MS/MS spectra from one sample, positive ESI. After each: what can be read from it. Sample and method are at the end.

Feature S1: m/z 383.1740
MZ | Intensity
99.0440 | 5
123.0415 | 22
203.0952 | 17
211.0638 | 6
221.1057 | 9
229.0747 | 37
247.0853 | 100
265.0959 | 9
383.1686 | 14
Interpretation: Candidate ion formulas, none certain: C21H29NaO3P+ (80% of fragment height). Elutes at 3.5 min.

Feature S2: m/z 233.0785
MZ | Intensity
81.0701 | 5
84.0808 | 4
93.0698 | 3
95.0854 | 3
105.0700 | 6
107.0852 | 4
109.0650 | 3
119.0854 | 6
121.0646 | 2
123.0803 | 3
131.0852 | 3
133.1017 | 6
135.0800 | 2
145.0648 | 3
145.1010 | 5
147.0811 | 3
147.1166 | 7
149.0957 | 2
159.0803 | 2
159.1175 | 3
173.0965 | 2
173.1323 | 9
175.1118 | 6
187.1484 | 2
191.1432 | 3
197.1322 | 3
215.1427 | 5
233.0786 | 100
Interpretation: Low-mass fragments fit 133.1017 C10H13+, 131.0852 C10H11+, 123.0803 C8H11O+, 121.0646 C8H9O+, 119.0854 C9H11+, 109.0650 C7H9O+, 107.0852 C8H11+, 105.0700 C8H9+, 95.0854 C7H11+, 93.0698 C7H9+, 84.0808 C5H10N+, 81.0701 C6H9+. Often a marker: 84.0808 (lysine or pipecolate immonium); isomers are possible. Elutes at 3.6 min.

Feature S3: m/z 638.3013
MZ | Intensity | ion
62.0305 | 4 | 
67.0547 | 10 | C5H7+
69.0338 | 100 | C4H5O+
81.0336 | 10 | C5H5O+
83.0493 | 5 | C5H7O+
91.0543 | 15 | C7H7+
93.0699 | 9 | C7H9+
95.0493 | 7 | C6H7O+
105.0698 | 14 | C8H9+
107.0494 | 8 | C7H7O+
109.0647 | 4 | C7H9O+
117.0699 | 6 | C9H9+
119.0857 | 9 | C9H11+
121.0644 | 7 | C8H9O+
129.0544 | 26 | C6H9O3+
129.0693 | 10 | C10H9+
131.0849 | 6 | C10H11+
133.0656 | 5 | C9H9O+
133.1012 | 11 | C10H13+
141.0697 | 10 | C11H9+
155.0858 | 6 | C12H11+
157.1008 | 8 | C12H13+
159.0807 | 5 | C11H11O+
161.0966 | 4 | C11H13O+
183.1164 | 21 | C14H15+
201.1274 | 75 | C14H17O+
243.1363 | 6 | 
261.1490 | 25 | C16H21O3+
Interpretation: Tentative composition C28H48NO15+. Confidence 0.56. Elutes at 3.6 min.

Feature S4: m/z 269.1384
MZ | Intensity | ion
57.0340 | 6 | C3H5O+
59.0496 | 5 | C3H7O+
67.0546 | 17 | C5H7+
71.0495 | 11 | C4H7O+
79.0543 | 17 | C6H7+
81.0702 | 8 | C6H9+
83.0493 | 5 | C5H7O+
91.0543 | 29 | C7H7+
93.0698 | 17 | C7H9+
95.0492 | 37 | C6H7O+
95.0856 | 5 | C7H11+
99.0441 | 4 | C5H7O2+
101.0598 | 5 | C5H9O2+
105.0701 | 20 | C8H9+
107.0855 | 43 | C8H11+
109.0646 | 7 | C7H9O+
121.0650 | 5 | C8H9O+
121.1012 | 11 | C9H13+
125.0961 | 6 | C8H13O+
129.0698 | 6 | C10H9+
131.0855 | 100 | C10H11+
149.0961 | 83 | C10H13O+
167.1067 | 6 | C10H15O2+
209.1171 | 6 | C12H17O3+ loss of C2H4O2
Interpretation: Likely formula C14H20O5 ([M+H]+, ion C14H21O5+). Confidence 0.86. Elutes at 3.6 min.

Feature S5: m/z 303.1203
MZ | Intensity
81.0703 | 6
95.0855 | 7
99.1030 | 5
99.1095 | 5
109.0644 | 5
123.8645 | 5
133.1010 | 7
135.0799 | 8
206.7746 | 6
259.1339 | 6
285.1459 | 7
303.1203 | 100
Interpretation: Likely formula C15H20O5 ([M+Na]+, ion C15H20NaO5+). Elutes at 3.6 min.

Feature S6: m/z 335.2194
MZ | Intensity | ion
125.0964 | 3 | C8H13O+
235.0936 | 2 | C11H16NaO4+
277.1775 | 46 | C15H26NaO3+ loss of C3H6O
317.2081 | 7 | C18H30NaO3+ loss of H2O
335.2197 | 100 | C18H32NaO4+ (precursor)
Interpretation: Likely formula C18H32O4 ([M+Na]+, ion C18H32NaO4+). This scan alone may not settle the call. Confidence 0.90. Elutes at 3.6 min.

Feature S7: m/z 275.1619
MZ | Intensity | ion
81.0702 | 9 | C6H9+
91.0538 | 5 | C7H7+
93.0698 | 10 | C7H9+
95.0855 | 9 | C7H11+
99.0439 | 6 | C5H7O2+
105.0697 | 17 | C8H9+
107.0854 | 9 | C8H11+
109.0649 | 7 | C7H9O+
109.1013 | 9 | C8H13+
119.0855 | 17 | C9H11+
121.1013 | 11 | C9H13+
131.0856 | 8 | C10H11+
133.1011 | 18 | C10H13+
135.1168 | 6 | C10H15+
145.1015 | 10 | C11H13+
147.1164 | 18 | C11H15+
149.0959 | 7 | C10H13O+
157.1013 | 6 | C12H13+
159.1173 | 9 | C12H15+
161.0964 | 6 | C11H13O+
171.1168 | 8 | C13H15+
173.1323 | 7 | C13H17+
175.1121 | 6 | C12H15O+
189.1269 | 12 | C13H17O+ loss of C2H7NaO2
215.1798 | 5 | 
239.1796 | 7 | 
257.1898 | 13 | 
275.1621 | 100 | C15H24NaO3+ (precursor)
Interpretation: Tentative composition C15H24NaO3+. This scan alone may not settle the call. Confidence 0.76. Elutes at 3.7 min.

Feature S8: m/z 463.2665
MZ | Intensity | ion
84.9674 | 8 | 
95.0855 | 7 | C7H11+
107.0862 | 6 | C8H11+
109.1012 | 8 | C8H13+
121.1325 | 8 | 
125.0960 | 9 | C8H13O+
173.9534 | 8 | 
209.1175 | 13 | C12H17O3+
347.1841 | 20 | C15H32KO6+
382.9144 | 8 | 
463.2691 | 100 | C21H44KO8+ (precursor)
Interpretation: [M+K]+ of C21H44O8, probably PPG (7), CC(O)COC(C)COC(C)COC(C)COC(C)COC(C)COC(C)CO. Class: Organooxygen compounds. Another ion of the same compound would help confirm this. Confidence 0.78. Elutes at 3.7 min.

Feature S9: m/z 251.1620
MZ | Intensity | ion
57.0340 | 8 | C3H5O+
69.0701 | 8 | C5H9+
71.0495 | 7 | C4H7O+
81.0701 | 14 | C6H9+
93.0698 | 9 | C7H9+
95.0855 | 16 | C7H11+
97.0648 | 6 | C6H9O+
99.0806 | 18 | C6H11O+
105.0698 | 8 | C8H9+
107.0855 | 16 | C8H11+
109.1013 | 13 | C8H13+
121.1012 | 12 | C9H13+
123.0806 | 8 | C8H11O+
123.1169 | 9 | C9H15+
127.1118 | 11 | C8H15O+
135.1163 | 10 | C10H15+
139.0754 | 10 | C8H11O2+
147.1169 | 21 | C11H15+
149.0959 | 8 | C10H13O+
149.1330 | 9 | C11H17+
153.1273 | 11 | C10H17O+ loss of C3H7NaO2
165.1275 | 50 | C11H17O+ loss of C2H7NaO2
173.1320 | 6 | C13H17+ loss of H7NaO3
181.0856 | 14 | 
191.1425 | 10 | C13H19O+ loss of H5NaO2
233.1539 | 10 | 
233.1895 | 15 | 
251.1621 | 100 | C13H24NaO3+ (precursor)
Interpretation: Tentative composition C13H24NaO3+. This scan alone may not settle the call. Confidence 0.83. Elutes at 3.7 min.

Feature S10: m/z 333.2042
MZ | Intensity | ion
59.0499 | 4 | C3H7O+
63.9156 | 4 | 
81.0703 | 4 | C6H9+
93.0697 | 5 | C7H9+
95.0855 | 6 | C7H11+
99.0440 | 7 | C5H7O2+
101.0599 | 6 | C5H9O2+
105.0337 | 8 | C7H5O+
105.0695 | 5 | C8H9+
107.0856 | 6 | C8H11+
109.0651 | 6 | C7H9O+
111.0805 | 6 | C7H11O+
119.0861 | 6 | C9H11+
121.1013 | 8 | C9H13+
125.0960 | 5 | C8H13O+
133.1008 | 7 | C10H13+
135.0805 | 7 | C9H11O+
157.1015 | 6 | C12H13+
159.0800 | 4 | C11H11O+
163.0283 | 5 | 
163.1123 | 6 | C11H15O+
183.1008 | 5 | C10H15O3+
189.1276 | 5 | C13H17O+
197.0111 | 5 | 
259.1014 | 5 | 
275.1620 | 8 | 
315.1945 | 9 | C20H27O3+ loss of H2O
333.2044 | 100 | C20H29O4+ (precursor)
Interpretation: Tentative composition C20H29O4+. This scan alone may not settle the call. Confidence 0.81. Elutes at 3.7 min.

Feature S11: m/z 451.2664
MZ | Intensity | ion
165.0898 | 4 | 
225.1100 | 8 | C10H18NaO4+
251.1261 | 15 | C12H20NaO4+
309.1690 | 4 | C17H25O5+
335.1829 | 97 | C17H28NaO5+
349.1992 | 9 | C18H30NaO5+
377.1945 | 9 | C19H30NaO6+ loss of C4H10O
393.2253 | 31 | C20H34NaO6+ loss of C3H6O
451.2679 | 100 | C23H40NaO7+ (precursor)
Interpretation: Tentative composition C23H40NaO7+. This scan alone may not settle the call. Confidence 0.78. Elutes at 3.7 min.

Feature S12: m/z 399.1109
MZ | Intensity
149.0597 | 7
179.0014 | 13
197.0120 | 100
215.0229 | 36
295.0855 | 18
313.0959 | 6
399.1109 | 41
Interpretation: Candidate ion formulas, none certain: C18H23O8S+ (80% of fragment height). Elutes at 3.7 min.

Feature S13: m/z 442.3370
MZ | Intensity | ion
57.0341 | 5 | C3H5O+
59.0496 | 100 | C3H7O+
117.0910 | 38 | C6H13O2+
175.1328 | 13 | C9H19O3+
Interpretation: [M+NH4]+ of C21H44O8, probably PPG (7), CC(O)COC(C)COC(C)COC(C)COC(C)COC(C)COC(C)CO. Class: Organooxygen compounds. Confidence 0.86. Elutes at 3.7 min.
Structure candidates for C21H44O8 [M+NH4]+, most likely first: PPG (7), CC(O)COC(C)COC(C)COC(C)COC(C)COC(C)COC(C)CO, p=0.86; CC(O)COCC(C)OCC(C)OCC(C)OCC(C)OCC(C)OCC(C)O, p=0.03; none of these, p=0.11

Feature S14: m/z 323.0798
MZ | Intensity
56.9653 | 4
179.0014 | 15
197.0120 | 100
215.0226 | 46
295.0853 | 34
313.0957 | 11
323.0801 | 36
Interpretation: Reads as metal adduct ion. Confidence 0.71. Elutes at 3.7 min.

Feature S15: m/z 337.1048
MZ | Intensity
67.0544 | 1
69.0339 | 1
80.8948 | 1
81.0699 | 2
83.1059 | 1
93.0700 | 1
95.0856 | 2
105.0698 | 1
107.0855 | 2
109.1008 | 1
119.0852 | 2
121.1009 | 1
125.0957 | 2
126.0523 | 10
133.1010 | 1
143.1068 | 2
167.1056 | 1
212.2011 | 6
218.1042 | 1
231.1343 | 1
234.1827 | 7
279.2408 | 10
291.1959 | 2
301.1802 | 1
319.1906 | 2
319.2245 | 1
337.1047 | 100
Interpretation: Tentative composition C18H18NaO5+. This scan alone may not settle the call. Elutes at 3.8 min.

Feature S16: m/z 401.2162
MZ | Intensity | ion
55.0548 | 31 | C4H7+
67.0545 | 6 | C5H7+
69.0337 | 6 | C4H5O+
69.0703 | 17 | C5H9+
79.0544 | 10 | C6H7+
81.0701 | 9 | C6H9+
83.0857 | 100 | C6H11+
93.0698 | 7 | C7H9+
97.1012 | 56 | C7H13+
107.0855 | 13 | C8H11+
111.0804 | 50 | C7H11O+
125.0961 | 68 | C8H13O+
129.0912 | 10 | C7H13O2+
135.0803 | 6 | C9H11O+
139.0756 | 8 | C8H11O2+
143.1068 | 5 | C8H15O2+
149.0601 | 18 | C9H9O2+
153.0914 | 7 | C9H13O2+
157.0859 | 13 | C8H13O3+
171.1018 | 6 | C9H15O3+
175.0965 | 46 | C8H15O4+
189.1123 | 42 | C9H17O4+
197.0123 | 11 | 
198.0152 | 7 | 
213.1125 | 14 | C11H17O4+
227.1280 | 16 | C12H19O4+
383.2072 | 9 | C20H31O7+ loss of H2O
401.2183 | 45 | C20H33O8+ (precursor)
Interpretation: Tentative composition C20H33O8+. Confidence 0.70. Elutes at 3.8 min.

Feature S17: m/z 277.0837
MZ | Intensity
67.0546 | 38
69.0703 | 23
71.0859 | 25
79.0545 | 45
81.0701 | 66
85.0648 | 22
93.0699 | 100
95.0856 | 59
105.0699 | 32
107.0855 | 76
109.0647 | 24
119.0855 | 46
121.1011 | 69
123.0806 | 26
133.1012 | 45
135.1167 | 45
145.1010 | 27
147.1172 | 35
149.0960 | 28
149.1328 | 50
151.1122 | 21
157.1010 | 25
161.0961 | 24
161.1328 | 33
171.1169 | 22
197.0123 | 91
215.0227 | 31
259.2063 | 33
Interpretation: Low-mass fragments fit 157.1010 C12H13+, 151.1122 C10H15O+, 149.0960 C10H13O+, 135.1167 C10H15+, 133.1012 C10H13+, 123.0806 C8H11O+, 121.1011 C9H13+, 119.0855 C9H11+, 109.0647 C7H9O+, 107.0855 C8H11+, 105.0699 C8H9+, 95.0856 C7H11+, 93.0699 C7H9+, 85.0648 C5H9O+, 81.0701 C6H9+, 79.0545 C6H7+, 71.0859 C5H11+, 69.0703 C5H9+, 67.0546 C5H7+. Elutes at 3.8 min.

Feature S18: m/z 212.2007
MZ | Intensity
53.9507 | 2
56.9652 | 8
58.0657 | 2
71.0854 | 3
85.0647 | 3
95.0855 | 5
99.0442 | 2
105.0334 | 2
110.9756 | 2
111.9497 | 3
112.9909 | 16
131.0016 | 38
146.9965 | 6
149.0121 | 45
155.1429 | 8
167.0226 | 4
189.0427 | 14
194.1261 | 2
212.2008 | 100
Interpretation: Low-mass fragments fit 155.1429 C10H19O+, 95.0855 C7H11+, 85.0647 C5H9O+, 71.0854 C5H11+. Elutes at 3.8 min.

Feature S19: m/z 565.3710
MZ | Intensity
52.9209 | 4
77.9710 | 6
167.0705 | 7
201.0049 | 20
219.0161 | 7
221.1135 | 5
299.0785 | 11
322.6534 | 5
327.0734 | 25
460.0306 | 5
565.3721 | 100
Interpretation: Tentative composition C32H53O8+. This scan alone may not settle the call. Elutes at 3.8 min.

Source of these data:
Organism or sample type: Homo sapiens
Mass spectrometer: Q Exactive
Preparation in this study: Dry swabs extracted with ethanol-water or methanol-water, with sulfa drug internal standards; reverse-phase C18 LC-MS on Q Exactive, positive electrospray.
Treatment: bacteriophage therapy with antibiotics
Method: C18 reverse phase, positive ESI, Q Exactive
Time: day 5
Clinical group: Staphylococcus aureus device infection
Extract: ethanol-water (1:1)
Material: nasal cavity swab
Dataset: Bacteriophage
